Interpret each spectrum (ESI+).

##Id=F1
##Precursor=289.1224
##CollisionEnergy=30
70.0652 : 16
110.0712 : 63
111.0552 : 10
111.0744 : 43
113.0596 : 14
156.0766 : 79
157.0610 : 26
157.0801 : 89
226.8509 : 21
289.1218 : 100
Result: Neutral losses: C5H8O4 to 157.0801. Low-mass fragments fit 157.0610 C6H9N2O3+, 113.0596 C6H9O2+, 111.0552 C5H7N2O+, 110.0712 C5H8N3+, 70.0652 C4H8N+.

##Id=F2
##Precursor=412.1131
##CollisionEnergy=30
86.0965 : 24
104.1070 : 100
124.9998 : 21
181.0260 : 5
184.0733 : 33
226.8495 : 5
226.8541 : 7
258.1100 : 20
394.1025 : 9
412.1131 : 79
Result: Tentative formulas, best first: C16H24NNaO8P+ 0.35; C11H28NO11P2+ 0.27; C17H24ClNNaO7+ 0.12. Low-mass fragments fit 104.1070 C5H14NO+, 86.0965 C5H12N+.

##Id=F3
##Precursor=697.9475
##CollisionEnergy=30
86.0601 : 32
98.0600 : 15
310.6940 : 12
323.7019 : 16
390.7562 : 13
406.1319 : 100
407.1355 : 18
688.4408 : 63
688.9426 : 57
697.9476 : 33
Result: Low-mass fragments fit 98.0600 C5H8NO+, 86.0601 C4H8NO+.
